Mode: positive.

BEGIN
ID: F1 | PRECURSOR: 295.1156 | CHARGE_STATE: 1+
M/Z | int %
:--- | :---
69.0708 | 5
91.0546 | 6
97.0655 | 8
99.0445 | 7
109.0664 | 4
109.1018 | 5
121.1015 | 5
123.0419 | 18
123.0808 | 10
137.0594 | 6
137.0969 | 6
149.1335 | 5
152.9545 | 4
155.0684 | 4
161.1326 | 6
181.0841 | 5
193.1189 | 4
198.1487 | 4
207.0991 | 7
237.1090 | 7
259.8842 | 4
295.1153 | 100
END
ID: Tentative composition C13H20NaO6+. (p = 0.70). Retention 5.0 min.
Peak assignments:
  295.1153 C13H20NaO6+ precursor
  207.0991 C10H16NaO3+ loss of C3H4O3
  181.0841 C8H14NaO3+ loss of C5H6O3
  155.0684 C6H12NaO3+ loss of C7H8O3
  149.1335 C11H17+ loss of C2H3NaO6
  137.0969 C9H13O+ loss of C4H7NaO5
  137.0594 C8H9O2+ loss of C5H11NaO4
  123.0419 C5H8NaO2+ loss of C8H12O4
  121.1015 C9H13+ loss of C4H7NaO6
  109.1018 C8H13+ loss of C5H7NaO6
  99.0445 C5H7O2+ loss of C8H13NaO4
  97.0655 C6H9O+ loss of C7H11NaO5
  91.0546 C7H7+
  69.0708 C5H9+

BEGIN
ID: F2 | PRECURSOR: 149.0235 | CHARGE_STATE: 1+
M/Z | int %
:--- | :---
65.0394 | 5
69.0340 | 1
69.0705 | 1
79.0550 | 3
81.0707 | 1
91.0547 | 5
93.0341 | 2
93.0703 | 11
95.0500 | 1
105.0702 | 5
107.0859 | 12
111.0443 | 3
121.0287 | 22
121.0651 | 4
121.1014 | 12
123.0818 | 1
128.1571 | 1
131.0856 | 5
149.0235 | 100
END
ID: Ion formula C8H5O3+; adduct and structure open. Retention 5.1 min.

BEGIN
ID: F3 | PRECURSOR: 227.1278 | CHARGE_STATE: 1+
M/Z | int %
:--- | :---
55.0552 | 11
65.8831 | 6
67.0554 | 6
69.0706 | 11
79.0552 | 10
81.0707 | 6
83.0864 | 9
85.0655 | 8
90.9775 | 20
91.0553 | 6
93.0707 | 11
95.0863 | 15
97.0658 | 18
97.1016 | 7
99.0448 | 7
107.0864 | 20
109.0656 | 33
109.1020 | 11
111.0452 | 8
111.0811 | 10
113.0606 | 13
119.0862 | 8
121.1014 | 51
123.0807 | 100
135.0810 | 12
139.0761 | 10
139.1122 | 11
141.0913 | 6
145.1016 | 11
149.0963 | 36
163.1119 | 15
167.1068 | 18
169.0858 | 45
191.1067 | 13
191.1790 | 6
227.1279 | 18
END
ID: Likely formula C12H18O4 ([M+H]+, ion C12H19O4+). (p = 0.73). Retention 5.2 min.
Peak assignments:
  227.1279 C12H19O4+ precursor
  191.1067 C12H15O2+ loss of 2 H2O
  169.0858 C9H13O3+ loss of C3H6O
  167.1068 C10H15O2+ loss of C2H4O2
  163.1119 C11H15O+ loss of CH2O2 + H2O
  149.0963 C10H13O+ loss of C2H6O3
  145.1016 C11H13+ loss of CH6O4
  141.0913 C8H13O2+ loss of C4H6O2
  139.1122 C9H15O+ loss of C3H4O3
  139.0761 C8H11O2+ loss of C4H8O2
  135.0810 C9H11O+ loss of C3H8O3
  121.1014 C9H13+ loss of C3H6O4
  119.0862 C9H11+ loss of C3H8O4
  113.0606 C6H9O2+ loss of C6H10O2
  111.0811 C7H11O+ loss of C5H8O3
  111.0452 C6H7O2+ loss of C6H12O2
  109.1020 C8H13+ loss of C4H6O4
  109.0656 C7H9O+ loss of C5H10O3
  107.0864 C8H11+ loss of C4H8O4
  99.0448 C5H7O2+ loss of C7H12O2
  97.1016 C7H13+ loss of C5H6O4
  97.0658 C6H9O+ loss of C6H10O3
  95.0863 C7H11+ loss of C5H8O4
  93.0707 C7H9+ loss of C5H10O4
  91.0553 C7H7+ loss of C5H12O4
  85.0655 C5H9O+ loss of C7H10O3
  83.0864 C6H11+ loss of C6H8O4
  81.0707 C6H9+ loss of C6H10O4
  79.0552 C6H7+ loss of C6H12O4
  69.0706 C5H9+ loss of C7H10O4
  55.0552 C4H7+ loss of C8H12O4

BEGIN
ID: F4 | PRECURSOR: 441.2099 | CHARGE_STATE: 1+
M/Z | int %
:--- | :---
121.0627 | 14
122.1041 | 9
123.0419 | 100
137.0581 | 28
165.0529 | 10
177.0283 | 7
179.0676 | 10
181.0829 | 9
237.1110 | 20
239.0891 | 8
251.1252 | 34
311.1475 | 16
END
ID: Tentative composition C20H34NaO9+. (p = 0.65). Retention 5.2 min.
Peak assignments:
  311.1475 C14H24NaO6+ loss of C6H10O3
  251.1252 C12H20NaO4+ loss of C8H14O5
  239.0891 C10H16NaO5+
  237.1110 C11H18NaO4+
  179.0676 C8H12NaO3+
  165.0529 C7H10NaO3+
  137.0581 C6H10NaO2+
  123.0419 C5H8NaO2+
  121.0627 C6H10NaO+

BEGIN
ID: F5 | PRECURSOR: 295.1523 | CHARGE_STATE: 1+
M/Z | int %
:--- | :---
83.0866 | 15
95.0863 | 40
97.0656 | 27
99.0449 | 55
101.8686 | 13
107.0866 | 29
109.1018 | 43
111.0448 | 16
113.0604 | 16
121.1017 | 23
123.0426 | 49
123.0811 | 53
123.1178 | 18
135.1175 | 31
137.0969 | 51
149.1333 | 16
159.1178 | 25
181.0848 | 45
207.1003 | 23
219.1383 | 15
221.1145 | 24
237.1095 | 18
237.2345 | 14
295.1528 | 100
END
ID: Tentative composition C14H24NaO5+. Another ion of the same compound would help confirm this. (p = 0.62). Retention 5.2 min.
Peak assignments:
  295.1528 C14H24NaO5+ precursor
  237.1095 C11H18NaO4+ loss of C3H6O
  221.1145 C11H18NaO3+ loss of C3H6O2
  219.1383 C14H19O2+ loss of H5NaO3
  207.1003 C10H16NaO3+ loss of C4H8O2
  181.0848 C8H14NaO3+ loss of C6H10O2
  159.1178 C12H15+ loss of C2H9NaO5
  149.1333 C11H17+ loss of C3H7NaO5
  137.0969 C9H13O+ loss of C5H11NaO4
  135.1175 C10H15+ loss of C4H9NaO5
  123.1178 C9H15+ loss of C5H9NaO5
  123.0426 C5H8NaO2+ loss of C9H16O3
  121.1017 C9H13+ loss of C5H11NaO5
  113.0604 C6H9O2+ loss of C8H15NaO3
  111.0448 C6H7O2+ loss of C8H17NaO3
  109.1018 C8H13+ loss of C6H11NaO5
  107.0866 C8H11+ loss of C6H13NaO5
  99.0449 C5H7O2+ loss of C9H17NaO3
  97.0656 C6H9O+ loss of C8H15NaO4
  95.0863 C7H11+
  83.0866 C6H11+

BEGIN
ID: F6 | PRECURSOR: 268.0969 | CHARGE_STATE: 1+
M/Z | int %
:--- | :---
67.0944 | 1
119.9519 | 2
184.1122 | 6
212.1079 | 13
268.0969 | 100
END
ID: Ion formula C16H14NO3+; adduct and structure open. Class: Coumarins and derivatives. (p = 1.00). Retention 5.3 min.
Possible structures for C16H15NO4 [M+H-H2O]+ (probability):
  Coumarin 343, O=C(O)c1cc2cc3c4c(c2oc1=O)CCCN4CCC3, p=0.30
  something else, p=0.70
Peak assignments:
  268.0969 C16H14NO3+ precursor
  212.1079 C14H14NO+ loss of C2O2
  184.1122 C13H14N+ loss of C3O3

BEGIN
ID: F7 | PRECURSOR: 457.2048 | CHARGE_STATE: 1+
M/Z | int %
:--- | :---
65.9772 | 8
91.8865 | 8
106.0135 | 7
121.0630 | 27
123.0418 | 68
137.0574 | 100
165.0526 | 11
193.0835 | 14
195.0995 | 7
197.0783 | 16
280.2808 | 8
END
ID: Likely formula C20H34O10 ([M+Na]+, ion C20H34NaO10+). A better scan would help confirm this. (p = 0.80). Retention 5.4 min.
Peak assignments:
  197.0783 C8H14NaO4+
  195.0995 C9H16NaO3+
  193.0835 C9H14NaO3+
  165.0526 C7H10NaO3+
  137.0574 C6H10NaO2+
  123.0418 C5H8NaO2+
  121.0630 C6H10NaO+

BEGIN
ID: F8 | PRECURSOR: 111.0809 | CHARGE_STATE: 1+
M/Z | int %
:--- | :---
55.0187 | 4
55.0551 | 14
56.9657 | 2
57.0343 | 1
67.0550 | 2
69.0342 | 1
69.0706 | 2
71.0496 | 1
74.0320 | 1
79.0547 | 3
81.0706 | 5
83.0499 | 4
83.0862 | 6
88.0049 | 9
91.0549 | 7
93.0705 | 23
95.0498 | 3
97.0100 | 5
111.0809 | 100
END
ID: Likely formula C7H10O ([M+H]+, ion C7H11O+). (p = 0.83). Retention 5.4 min.
Possible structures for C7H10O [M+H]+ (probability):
  3-cyclohexene-1-carboxaldehyde, O=CC1CC=CCC1, p=0.19
  something else, p=0.81
Peak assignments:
  111.0809 C7H11O+ precursor
  95.0498 C6H7O+ loss of CH4
  93.0705 C7H9+ loss of H2O
  83.0862 C6H11+ loss of CO
  83.0499 C5H7O+ loss of C2H4
  81.0706 C6H9+ loss of CH2O
  79.0547 C6H7+ loss of CH4O
  69.0706 C5H9+ loss of C2H2O
  69.0342 C4H5O+ loss of C3H6
  67.0550 C5H7+ loss of C2H4O
  57.0343 C3H5O+ loss of C4H6
  55.0551 C4H7+ loss of C3H4O
  55.0187 C3H3O+ loss of C4H8

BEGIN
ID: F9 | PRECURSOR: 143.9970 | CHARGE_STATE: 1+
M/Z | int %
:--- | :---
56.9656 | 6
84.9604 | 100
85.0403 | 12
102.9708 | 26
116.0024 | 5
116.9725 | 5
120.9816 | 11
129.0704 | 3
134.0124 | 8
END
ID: Probably not a sample metabolite as such: calcium adduct ion, CaC4H5N2Na+. (p = 0.80). Retention 5.5 min.

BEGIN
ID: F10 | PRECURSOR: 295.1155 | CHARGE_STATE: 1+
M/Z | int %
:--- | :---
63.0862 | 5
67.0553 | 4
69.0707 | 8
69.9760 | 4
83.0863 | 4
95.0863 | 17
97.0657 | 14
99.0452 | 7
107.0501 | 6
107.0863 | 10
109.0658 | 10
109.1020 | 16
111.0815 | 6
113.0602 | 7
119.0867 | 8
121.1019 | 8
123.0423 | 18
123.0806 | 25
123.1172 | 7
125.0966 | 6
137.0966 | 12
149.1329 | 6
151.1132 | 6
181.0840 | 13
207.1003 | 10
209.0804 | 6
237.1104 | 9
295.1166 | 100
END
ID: Tentative composition C13H20NaO6+. (p = 0.76). Retention 5.7 min.
Peak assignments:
  295.1166 C13H20NaO6+ precursor
  237.1104 C11H18NaO4+ loss of C2H2O2
  209.0804 C11H13O4+ loss of C2H7NaO2
  207.1003 C10H16NaO3+ loss of C3H4O3
  181.0840 C8H14NaO3+ loss of C5H6O3
  149.1329 C11H17+ loss of C2H3NaO6
  137.0966 C9H13O+ loss of C4H7NaO5
  125.0966 C8H13O+ loss of C5H7NaO5
  123.1172 C9H15+ loss of C4H5NaO6
  123.0423 C5H8NaO2+ loss of C8H12O4
  121.1019 C9H13+ loss of C4H7NaO6
  119.0867 C9H11+ loss of C4H9NaO6
  113.0602 C6H9O2+ loss of C7H11NaO4
  111.0815 C7H11O+ loss of C6H9NaO5
  109.1020 C8H13+ loss of C5H7NaO6
  109.0658 C7H9O+ loss of C6H11NaO5
  107.0863 C8H11+ loss of C5H9NaO6
  107.0501 C7H7O+ loss of C6H13NaO5
  99.0452 C5H7O2+ loss of C8H13NaO4
  97.0657 C6H9O+ loss of C7H11NaO5
  95.0863 C7H11+
  83.0863 C6H11+
  69.0707 C5H9+
  67.0553 C5H7+

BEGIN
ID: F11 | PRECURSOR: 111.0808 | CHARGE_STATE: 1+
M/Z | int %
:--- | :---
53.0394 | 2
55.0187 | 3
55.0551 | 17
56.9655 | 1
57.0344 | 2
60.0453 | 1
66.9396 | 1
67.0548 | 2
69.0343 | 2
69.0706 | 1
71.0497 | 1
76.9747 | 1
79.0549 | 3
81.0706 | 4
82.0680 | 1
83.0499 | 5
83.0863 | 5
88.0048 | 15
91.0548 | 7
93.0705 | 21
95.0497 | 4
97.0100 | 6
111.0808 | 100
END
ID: Likely formula C7H10O ([M+H]+, ion C7H11O+). (p = 0.83). Retention 5.7 min.
Possible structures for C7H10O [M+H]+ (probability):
  3-cyclohexene-1-carboxaldehyde, O=CC1CC=CCC1, p=0.19
  something else, p=0.81
Peak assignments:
  111.0808 C7H11O+ precursor
  95.0497 C6H7O+ loss of CH4
  93.0705 C7H9+ loss of H2O
  83.0863 C6H11+ loss of CO
  83.0499 C5H7O+ loss of C2H4
  81.0706 C6H9+ loss of CH2O
  79.0549 C6H7+ loss of CH4O
  69.0706 C5H9+ loss of C2H2O
  69.0343 C4H5O+ loss of C3H6
  67.0548 C5H7+ loss of C2H4O
  57.0344 C3H5O+ loss of C4H6
  55.0551 C4H7+ loss of C3H4O
  55.0187 C3H3O+ loss of C4H8
  53.0394 C4H5+ loss of C3H6O

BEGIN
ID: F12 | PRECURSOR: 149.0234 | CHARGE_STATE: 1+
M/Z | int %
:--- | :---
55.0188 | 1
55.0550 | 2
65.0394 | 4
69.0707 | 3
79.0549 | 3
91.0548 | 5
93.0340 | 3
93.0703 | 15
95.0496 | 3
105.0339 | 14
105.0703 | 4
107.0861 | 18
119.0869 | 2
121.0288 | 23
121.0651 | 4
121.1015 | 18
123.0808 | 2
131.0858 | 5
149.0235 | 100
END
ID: Ion formula C8H5O3+; adduct and structure open. Retention 5.8 min.

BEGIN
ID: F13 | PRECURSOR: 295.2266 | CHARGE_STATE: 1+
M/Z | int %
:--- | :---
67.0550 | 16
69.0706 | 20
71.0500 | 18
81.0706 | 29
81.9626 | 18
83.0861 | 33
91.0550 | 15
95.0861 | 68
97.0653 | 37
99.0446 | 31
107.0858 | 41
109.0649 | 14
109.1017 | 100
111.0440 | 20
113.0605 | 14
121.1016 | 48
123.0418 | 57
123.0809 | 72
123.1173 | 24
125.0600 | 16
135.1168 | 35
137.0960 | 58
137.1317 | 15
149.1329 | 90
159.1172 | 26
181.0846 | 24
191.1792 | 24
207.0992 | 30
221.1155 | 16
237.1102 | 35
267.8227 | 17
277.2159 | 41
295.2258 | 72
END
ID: Ion formula C18H31O3+; adduct and structure open. A better scan would help confirm this. (p = 0.94). Retention 6.0 min.
Peak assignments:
  295.2258 C18H31O3+ precursor
  191.1792 C14H23+ loss of C4H8O3
  159.1172 C12H15+ loss of C6H16O3
  149.1329 C11H17+ loss of C7H14O3
  137.0960 C9H13O+ loss of C9H18O2
  135.1168 C10H15+ loss of C8H16O3
  125.0600 C7H9O2+ loss of C11H22O
  123.1173 C9H15+ loss of C9H16O3
  121.1016 C9H13+ loss of C9H18O3
  113.0605 C6H9O2+ loss of C12H22O
  111.0440 C6H7O2+ loss of C12H24O
  109.1017 C8H13+ loss of C10H18O3
  109.0649 C7H9O+ loss of C11H22O2
  107.0858 C8H11+ loss of C10H20O3
  99.0446 C5H7O2+ loss of C13H24O
  97.0653 C6H9O+ loss of C12H22O2
  95.0861 C7H11+
  91.0550 C7H7+
  83.0861 C6H11+
  81.0706 C6H9+
  71.0500 C4H7O+
  69.0706 C5H9+
  67.0550 C5H7+

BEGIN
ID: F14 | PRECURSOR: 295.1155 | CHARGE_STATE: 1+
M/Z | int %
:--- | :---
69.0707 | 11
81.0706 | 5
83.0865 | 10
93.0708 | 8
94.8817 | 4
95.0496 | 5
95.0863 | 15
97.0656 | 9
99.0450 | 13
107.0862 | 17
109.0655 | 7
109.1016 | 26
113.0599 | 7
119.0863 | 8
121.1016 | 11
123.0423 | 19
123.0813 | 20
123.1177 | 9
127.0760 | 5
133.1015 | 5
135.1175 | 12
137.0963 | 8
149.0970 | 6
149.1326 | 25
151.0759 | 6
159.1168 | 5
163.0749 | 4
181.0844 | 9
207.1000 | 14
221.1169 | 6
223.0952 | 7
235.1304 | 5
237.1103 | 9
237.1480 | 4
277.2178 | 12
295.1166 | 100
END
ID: Tentative composition C13H20NaO6+. (p = 0.76). Retention 6.1 min.
Peak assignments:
  295.1166 C13H20NaO6+ precursor
  237.1103 C11H18NaO4+ loss of C2H2O2
  223.0952 C10H16NaO4+ loss of C3H4O2
  221.1169 C13H17O3+ loss of H3NaO3
  207.1000 C10H16NaO3+ loss of C3H4O3
  181.0844 C8H14NaO3+ loss of C5H6O3
  163.0749 C10H11O2+ loss of C3H9NaO4
  159.1168 C12H15+ loss of CH5NaO6
  151.0759 C9H11O2+ loss of C4H9NaO4
  149.1326 C11H17+ loss of C2H3NaO6
  149.0970 C10H13O+ loss of C3H7NaO5
  137.0963 C9H13O+ loss of C4H7NaO5
  135.1175 C10H15+ loss of C3H5NaO6
  133.1015 C10H13+ loss of C3H7NaO6
  127.0760 C7H11O2+ loss of C6H9NaO4
  123.1177 C9H15+ loss of C4H5NaO6
  123.0423 C5H8NaO2+ loss of C8H12O4
  121.1016 C9H13+ loss of C4H7NaO6
  119.0863 C9H11+ loss of C4H9NaO6
  113.0599 C6H9O2+ loss of C7H11NaO4
  109.1016 C8H13+ loss of C5H7NaO6
  109.0655 C7H9O+ loss of C6H11NaO5
  107.0862 C8H11+ loss of C5H9NaO6
  99.0450 C5H7O2+ loss of C8H13NaO4
  97.0656 C6H9O+ loss of C7H11NaO5
  95.0863 C7H11+
  95.0496 C6H7O+
  93.0708 C7H9+
  83.0865 C6H11+
  81.0706 C6H9+
  69.0707 C5H9+

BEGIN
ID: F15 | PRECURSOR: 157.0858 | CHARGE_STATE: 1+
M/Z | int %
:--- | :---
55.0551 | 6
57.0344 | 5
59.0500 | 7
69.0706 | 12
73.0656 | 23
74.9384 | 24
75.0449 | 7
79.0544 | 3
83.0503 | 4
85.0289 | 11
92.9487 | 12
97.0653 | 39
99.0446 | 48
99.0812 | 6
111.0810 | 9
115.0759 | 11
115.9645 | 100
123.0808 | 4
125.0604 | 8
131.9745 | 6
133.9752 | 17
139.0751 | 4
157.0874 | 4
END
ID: Ion formula C8H13O3+; adduct and structure open. Retention 6.1 min.

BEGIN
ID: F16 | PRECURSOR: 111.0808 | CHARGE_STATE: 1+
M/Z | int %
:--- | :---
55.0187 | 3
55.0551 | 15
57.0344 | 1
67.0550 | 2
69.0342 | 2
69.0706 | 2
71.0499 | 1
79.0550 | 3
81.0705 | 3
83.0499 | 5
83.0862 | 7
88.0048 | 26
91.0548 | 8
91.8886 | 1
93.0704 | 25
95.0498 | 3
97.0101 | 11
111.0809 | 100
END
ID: Likely formula C7H10O ([M+H]+, ion C7H11O+). (p = 0.85). Retention 6.1 min.
Possible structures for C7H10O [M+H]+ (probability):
  3-cyclohexene-1-carboxaldehyde, O=CC1CC=CCC1, p=0.19
  something else, p=0.81
Peak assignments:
  111.0809 C7H11O+ precursor
  95.0498 C6H7O+ loss of CH4
  93.0704 C7H9+ loss of H2O
  83.0862 C6H11+ loss of CO
  83.0499 C5H7O+ loss of C2H4
  81.0705 C6H9+ loss of CH2O
  79.0550 C6H7+ loss of CH4O
  71.0499 C4H7O+ loss of C3H4
  69.0706 C5H9+ loss of C2H2O
  69.0342 C4H5O+ loss of C3H6
  67.0550 C5H7+ loss of C2H4O
  57.0344 C3H5O+ loss of C4H6
  55.0551 C4H7+ loss of C3H4O
  55.0187 C3H3O+ loss of C4H8

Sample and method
Acquired on: Q Exactive
Preparation in this study: Fecal extracts analysed by C18 reversed-phase UHPLC, positive polarity LC-MS/MS on a Q Exactive.
Study design: Human fecal samples collected from participants at several sites over a series of study days, analysed by untargeted LC-MS/MS. This follow-up extends an earlier dataset; the design appears to be a time series per participant, with blanks, standards and wash runs for quality control.
Method: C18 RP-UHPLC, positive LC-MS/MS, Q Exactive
Run type: standard
Material: standard mix
Project: SEED - Hyperbaric Follow-Up Nov 2020
Tags: human, fecal
